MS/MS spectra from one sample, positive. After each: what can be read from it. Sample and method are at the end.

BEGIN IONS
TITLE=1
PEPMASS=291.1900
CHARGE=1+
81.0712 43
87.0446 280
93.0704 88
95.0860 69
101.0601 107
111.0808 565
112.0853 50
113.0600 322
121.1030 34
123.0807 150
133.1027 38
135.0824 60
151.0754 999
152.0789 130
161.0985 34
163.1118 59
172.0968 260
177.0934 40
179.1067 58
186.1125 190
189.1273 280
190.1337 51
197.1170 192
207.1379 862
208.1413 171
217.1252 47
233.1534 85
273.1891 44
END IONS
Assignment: Tentative formulas, best first: C13H27N2O5+ 0.13. Fragments with one fitting formula: 113.0600 C6H9O2+, 111.0808 C7H11O+, 101.0601 C5H9O2+, 95.0860 C7H11+, 93.0704 C7H9+, 87.0446 C4H7O2+. RT = 4.1 min

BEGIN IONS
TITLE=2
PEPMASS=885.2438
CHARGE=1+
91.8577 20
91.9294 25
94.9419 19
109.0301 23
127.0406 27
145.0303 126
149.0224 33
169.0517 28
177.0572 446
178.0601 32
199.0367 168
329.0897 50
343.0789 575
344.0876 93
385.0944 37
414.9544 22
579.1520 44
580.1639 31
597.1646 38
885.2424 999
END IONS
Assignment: [M+Na]+ of C40H46O21; a weak lead is COc1cc(C=CC(=O)OCC2OC(COC(C)=O)(OC3OC(COC(C)=O)C(O)C(OC(C)=O)C3OC(C)=O)C(OC(=O)C=Cc3ccc(O)c(OC)c3)C2O)ccc1O or something close to it. Class: Carboxylic acids and derivatives. RT = 4.2 min.
Ranked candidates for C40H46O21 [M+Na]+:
- COc1cc(C=CC(=O)OCC2OC(COC(C)=O)(OC3OC(COC(C)=O)C(OC(C)=O)C(O)C3OC(C)=O)C(OC(=O)C=Cc3ccc(O)c(OC)c3)C2O)ccc1O: 30%
- COc1cc(C=CC(=O)OCC2OC(COC(C)=O)(OC3OC(COC(C)=O)C(O)C(OC(C)=O)C3OC(C)=O)C(OC(=O)C=Cc3ccc(O)c(OC)c3)C2O)ccc1O: 19%
- COc1cc(C=CC(=O)OCC2OC(COC(C)=O)(OC3OC(COC(C)=O)C(OC(C)=O)C(OC(C)=O)C3O)C(OC(=O)C=Cc3ccc(O)c(OC)c3)C2O)ccc1O: 12%
- COc1cc(C=CC(=O)OCC2OC(CO)(OC3OC(COC(C)=O)C(OC(C)=O)C(OC(C)=O)C3OC(C)=O)C(OC(=O)C=Cc3ccc(O)c(OC)c3)C2O)ccc1O: 6%
- not listed: 33%
Peak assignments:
- 199.0367 = C10H8NaO3+
- 343.0789 = C16H16NaO7+
- 344.0876 = C16H17NaO7+•
- 885.2424 = C40H46NaO21+ (precursor)

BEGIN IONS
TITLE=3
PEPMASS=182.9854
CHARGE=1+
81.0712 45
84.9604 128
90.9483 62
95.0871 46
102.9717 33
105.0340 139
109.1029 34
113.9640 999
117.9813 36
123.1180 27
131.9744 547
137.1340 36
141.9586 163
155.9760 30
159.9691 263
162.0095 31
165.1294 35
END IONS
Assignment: Reads as inorganic or metal-containing ion. RT = 4.2 min

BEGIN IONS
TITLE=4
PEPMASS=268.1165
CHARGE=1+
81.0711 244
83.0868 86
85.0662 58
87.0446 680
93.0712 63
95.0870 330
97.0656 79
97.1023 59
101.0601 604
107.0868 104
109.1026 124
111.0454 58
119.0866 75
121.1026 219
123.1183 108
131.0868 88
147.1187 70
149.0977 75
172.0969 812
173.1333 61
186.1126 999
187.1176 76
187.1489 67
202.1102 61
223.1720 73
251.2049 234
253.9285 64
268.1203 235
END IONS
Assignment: Ion formula probably C11H19NNaO5+. Another ion of the same compound would help confirm this. RT = 4.3 min.
Peak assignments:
- 87.0446 = C4H7O2+
- 97.0656 = C6H9O+
- 97.1023 = C7H13+
- 101.0601 = C5H9O2+
- 119.0866 = C9H11+
- 131.0868 = C10H11+
- 172.0969 = C8H14NO3+ (C3H5NaO2 lost)
- 186.1126 = C9H16NO3+ (C2H3NaO2 lost)

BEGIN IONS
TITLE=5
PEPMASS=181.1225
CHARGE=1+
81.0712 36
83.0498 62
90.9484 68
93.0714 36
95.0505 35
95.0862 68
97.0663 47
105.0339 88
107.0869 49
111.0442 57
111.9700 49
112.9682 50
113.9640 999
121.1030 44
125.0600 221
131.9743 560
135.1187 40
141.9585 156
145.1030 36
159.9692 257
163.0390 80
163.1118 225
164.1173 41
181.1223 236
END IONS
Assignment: Ion formula C11H17O2+; adduct and structure open. A better scan would help confirm this. Much of the strong signal is not assigned to this ion. RT = 4.2 min

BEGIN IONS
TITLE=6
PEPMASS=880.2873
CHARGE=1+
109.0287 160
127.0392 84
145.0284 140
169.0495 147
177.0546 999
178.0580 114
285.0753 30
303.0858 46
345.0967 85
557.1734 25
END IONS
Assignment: [M+NH4]+ of C40H46O21; a weak lead is COc1cc(C=CC(=O)OCC2OC(COC(C)=O)(OC3OC(COC(C)=O)C(O)C(OC(C)=O)C3OC(C)=O)C(OC(=O)C=Cc3ccc(O)c(OC)c3)C2O)ccc1O or something close to it. Class: Carboxylic acids and derivatives. RT = 4.2 min.
Ranked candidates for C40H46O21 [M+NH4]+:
- COc1cc(C=CC(=O)OCC2OC(COC(C)=O)(OC3OC(COC(C)=O)C(OC(C)=O)C(O)C3OC(C)=O)C(OC(=O)C=Cc3ccc(O)c(OC)c3)C2O)ccc1O: 30%
- COc1cc(C=CC(=O)OCC2OC(COC(C)=O)(OC3OC(COC(C)=O)C(O)C(OC(C)=O)C3OC(C)=O)C(OC(=O)C=Cc3ccc(O)c(OC)c3)C2O)ccc1O: 19%
- COc1cc(C=CC(=O)OCC2OC(COC(C)=O)(OC3OC(COC(C)=O)C(OC(C)=O)C(OC(C)=O)C3O)C(OC(=O)C=Cc3ccc(O)c(OC)c3)C2O)ccc1O: 9%
- not listed: 42%
Peak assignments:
- 109.0287 = C6H5O2+
- 127.0392 = C6H7O3+
- 145.0284 = C9H5O2+
- 169.0495 = C8H9O4+
- 177.0546 = C10H9O3+
- 303.0858 = C16H15O6+
- 345.0967 = C18H17O7+

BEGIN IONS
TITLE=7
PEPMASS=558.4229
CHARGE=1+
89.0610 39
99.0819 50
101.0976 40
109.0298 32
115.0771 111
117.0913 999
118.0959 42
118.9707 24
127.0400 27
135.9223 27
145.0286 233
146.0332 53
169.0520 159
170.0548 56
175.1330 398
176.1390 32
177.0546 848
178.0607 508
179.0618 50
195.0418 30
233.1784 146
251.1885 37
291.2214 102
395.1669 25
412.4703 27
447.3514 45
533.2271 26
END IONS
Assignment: Tentatively PPG (9), CC(O)COC(C)COC(C)COC(C)COC(C)COC(C)COC(C)COC(C)COC(C)CO (C27H56O10, [M+NH4]+). RT = 4.2 min.
Ranked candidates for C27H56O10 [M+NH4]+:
- PPG (9), CC(O)COC(C)COC(C)COC(C)COC(C)COC(C)COC(C)COC(C)COC(C)CO: 52%
- not listed: 48%
Peak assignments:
- 117.0913 = C6H13O2+
- 145.0286 = C9H5O2+
- 175.1330 = C9H19O3+
- 177.0546 = C10H9O3+
- 233.1784 = C15H23NO+•
- 291.2214 = C18H29NO2+•

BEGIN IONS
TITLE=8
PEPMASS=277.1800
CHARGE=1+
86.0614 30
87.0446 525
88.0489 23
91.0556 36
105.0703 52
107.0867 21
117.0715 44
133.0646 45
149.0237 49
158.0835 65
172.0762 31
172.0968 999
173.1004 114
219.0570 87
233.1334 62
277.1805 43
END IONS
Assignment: Ion formula probably C17H25O3+. A better scan would help confirm this. RT = 4.2 min

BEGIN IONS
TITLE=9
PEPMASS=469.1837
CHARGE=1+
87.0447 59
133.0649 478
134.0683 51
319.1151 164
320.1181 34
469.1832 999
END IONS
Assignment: Ion formula probably C24H30NaO8+. RT = 4.2 min.
Peak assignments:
- 87.0447 = C4H7O2+
- 133.0649 = C9H9O+
- 319.1151 = C15H20NaO6+
- 469.1832 = C24H30NaO8+ (precursor)

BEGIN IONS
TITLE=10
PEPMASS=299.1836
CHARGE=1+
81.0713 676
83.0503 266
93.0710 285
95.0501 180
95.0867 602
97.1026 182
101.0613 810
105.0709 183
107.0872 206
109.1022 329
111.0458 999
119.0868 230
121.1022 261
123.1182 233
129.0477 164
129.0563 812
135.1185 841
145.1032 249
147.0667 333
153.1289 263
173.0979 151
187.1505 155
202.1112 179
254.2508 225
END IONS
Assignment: Ion formula probably C16H27O5+. Another ion of the same compound would help confirm this. RT = 4.3 min

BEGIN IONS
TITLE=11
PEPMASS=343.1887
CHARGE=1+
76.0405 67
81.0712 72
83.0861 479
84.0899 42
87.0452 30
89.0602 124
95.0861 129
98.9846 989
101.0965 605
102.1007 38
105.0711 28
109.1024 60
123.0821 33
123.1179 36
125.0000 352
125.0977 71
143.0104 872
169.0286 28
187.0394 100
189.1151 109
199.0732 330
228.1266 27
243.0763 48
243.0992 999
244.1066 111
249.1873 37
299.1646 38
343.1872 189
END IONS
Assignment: Tentatively bis(2-butoxyethyl) 2-hydroxyethyl phosphate, CCCCOCCOP(=O)(OCCO)OCCOCCCC (C14H31O7P, [M+H]+). Class: Organic phosphoric acids and derivatives. RT = 4.1 min.
Ranked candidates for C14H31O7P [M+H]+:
- bis(2-butoxyethyl) 2-hydroxyethyl phosphate, CCCCOCCOP(=O)(OCCO)OCCOCCCC: 62%
- CCCCOCCOCCOP(=O)(O)OCCOCCCC (in silico): 5%
- not listed: 33%
Peak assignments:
- 83.0861 = C6H11+
- 89.0602 = C4H9O2+
- 95.0861 = C7H11+
- 98.9846 = H4O4P+
- 101.0965 = C6H13O+
- 109.1024 = C8H13+
- 125.0000 = C2H6O4P+
- 143.0104 = C2H8O5P+
- 199.0732 = C6H16O5P+
- 243.0992 = C8H20O6P+
- 343.1872 = C14H32O7P+ (precursor)

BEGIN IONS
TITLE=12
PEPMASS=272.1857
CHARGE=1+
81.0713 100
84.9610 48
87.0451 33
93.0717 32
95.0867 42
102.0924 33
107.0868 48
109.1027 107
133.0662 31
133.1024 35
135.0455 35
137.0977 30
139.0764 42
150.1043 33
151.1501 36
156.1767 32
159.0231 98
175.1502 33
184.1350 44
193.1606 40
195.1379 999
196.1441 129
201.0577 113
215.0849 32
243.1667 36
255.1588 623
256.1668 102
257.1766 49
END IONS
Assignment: C14H26NO4+; most likely C14H22O4 as [M+NH4]+. No structure assigned. A better scan would help confirm this. RT = 4.3 min.
Peak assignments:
- 95.0867 = C7H11+
- 139.0764 = C8H11O2+
- 195.1379 = C12H19O2+ (C2H7NO2 lost)
- 255.1588 = C14H23O4+ (NH3 lost)

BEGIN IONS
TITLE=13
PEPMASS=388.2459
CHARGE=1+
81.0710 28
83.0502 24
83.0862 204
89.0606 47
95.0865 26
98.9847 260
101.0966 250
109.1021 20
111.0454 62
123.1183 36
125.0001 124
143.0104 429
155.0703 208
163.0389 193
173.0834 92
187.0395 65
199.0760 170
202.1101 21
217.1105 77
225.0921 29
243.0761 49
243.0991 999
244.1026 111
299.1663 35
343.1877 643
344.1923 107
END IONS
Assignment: C16H39NO7P+; most likely C16H35O7P as [M+NH4]+. No structure assigned. Class: Organic phosphoric acids and derivatives. RT = 4.1 min.
Ranked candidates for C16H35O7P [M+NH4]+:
- CCCCOCCOP(=O)(OCCOCC)OCCOCCCC (in silico): 10%
- not listed: 90%
Peak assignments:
- 83.0862 = C6H11+
- 89.0606 = C4H9O2+
- 98.9847 = H4O4P+
- 101.0966 = C6H13O+
- 125.0001 = C2H6O4P+
- 143.0104 = C2H8O5P+
- 155.0703 = C8H11O3+
- 243.0991 = C8H20O6P+
- 343.1877 = C14H32O7P+ (C2H7N lost)

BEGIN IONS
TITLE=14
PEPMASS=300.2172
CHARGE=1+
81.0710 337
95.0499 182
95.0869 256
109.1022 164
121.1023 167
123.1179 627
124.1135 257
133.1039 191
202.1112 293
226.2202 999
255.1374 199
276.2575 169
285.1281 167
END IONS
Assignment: Ion formula probably C16H30NO4+. A better scan would help confirm this. RT = 4.2 min

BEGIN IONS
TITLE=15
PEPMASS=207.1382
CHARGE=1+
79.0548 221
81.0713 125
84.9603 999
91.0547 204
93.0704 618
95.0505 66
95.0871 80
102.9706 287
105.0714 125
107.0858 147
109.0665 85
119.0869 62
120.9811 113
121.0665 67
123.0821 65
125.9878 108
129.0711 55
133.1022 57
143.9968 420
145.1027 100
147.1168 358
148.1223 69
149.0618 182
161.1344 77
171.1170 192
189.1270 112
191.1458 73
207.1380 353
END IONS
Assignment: Ion formula C13H19O2+; adduct and structure open. RT = 4.3 min

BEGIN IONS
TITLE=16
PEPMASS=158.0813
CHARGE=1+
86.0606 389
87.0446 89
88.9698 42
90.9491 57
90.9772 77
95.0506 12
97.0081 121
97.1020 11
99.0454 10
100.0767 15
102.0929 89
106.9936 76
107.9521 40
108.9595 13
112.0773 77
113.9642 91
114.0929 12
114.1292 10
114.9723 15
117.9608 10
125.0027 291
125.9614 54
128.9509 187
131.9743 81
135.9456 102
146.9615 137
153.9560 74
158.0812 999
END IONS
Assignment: Ion formula C7H12NO3+; adduct and structure open. Another ion of the same compound would help confirm this. RT = 4.2 min

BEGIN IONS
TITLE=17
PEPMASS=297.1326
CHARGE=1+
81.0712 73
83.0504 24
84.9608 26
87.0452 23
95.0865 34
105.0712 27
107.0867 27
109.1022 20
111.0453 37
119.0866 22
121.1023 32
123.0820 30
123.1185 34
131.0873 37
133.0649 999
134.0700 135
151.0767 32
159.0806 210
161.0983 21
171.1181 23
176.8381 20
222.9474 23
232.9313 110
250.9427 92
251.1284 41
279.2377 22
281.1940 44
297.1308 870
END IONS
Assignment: Tentative formulas, best first: C15H21O6+ 0.67. If right, neutral C15H20O6, [M+H]+. If C15H21O6+: fragment formulas: 251.1284 C14H19O4+, 159.0806 C11H11O+, 133.0649 C9H9O+. RT = 4.1 min

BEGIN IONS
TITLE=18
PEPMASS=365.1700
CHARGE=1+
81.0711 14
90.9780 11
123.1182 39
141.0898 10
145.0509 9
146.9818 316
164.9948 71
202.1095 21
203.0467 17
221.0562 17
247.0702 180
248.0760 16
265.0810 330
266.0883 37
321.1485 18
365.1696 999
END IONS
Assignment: [M+Na]+ of C14H31O7P, probably bis(2-butoxyethyl) 2-hydroxyethyl phosphate, CCCCOCCOP(=O)(OCCO)OCCOCCCC. Class: Organic phosphoric acids and derivatives. RT = 4.1 min.
Ranked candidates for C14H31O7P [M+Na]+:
- bis(2-butoxyethyl) 2-hydroxyethyl phosphate, CCCCOCCOP(=O)(OCCO)OCCOCCCC: 74%
- not listed: 26%
Peak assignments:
- 146.9818 = C2H5NaO4P+
- 221.0562 = C6H15NaO5P+
- 247.0702 = C8H17NaO5P+
- 265.0810 = C8H19NaO6P+
- 365.1696 = C14H31NaO7P+ (precursor)

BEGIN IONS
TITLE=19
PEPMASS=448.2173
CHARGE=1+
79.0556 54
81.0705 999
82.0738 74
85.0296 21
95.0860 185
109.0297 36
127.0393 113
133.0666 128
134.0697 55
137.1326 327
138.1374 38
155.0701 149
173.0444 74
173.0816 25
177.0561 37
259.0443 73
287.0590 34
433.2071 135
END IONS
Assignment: C20H34NO10+; most likely C20H30O10 as [M+NH4]+. No structure assigned. RT = 4.2 min.
Peak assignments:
- 81.0705 = C6H9+
- 95.0860 = C7H11+
- 127.0393 = C6H7O3+
- 137.1326 = C10H17+
- 155.0701 = C8H11O3+
- 173.0444 = C7H9O5+
- 259.0443 = C10H11O8+

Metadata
Source: Zea mays
Instrument: Q-Exactive
Study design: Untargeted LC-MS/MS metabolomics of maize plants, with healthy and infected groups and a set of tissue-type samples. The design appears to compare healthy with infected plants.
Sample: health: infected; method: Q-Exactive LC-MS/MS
Study: 3D-Maize I
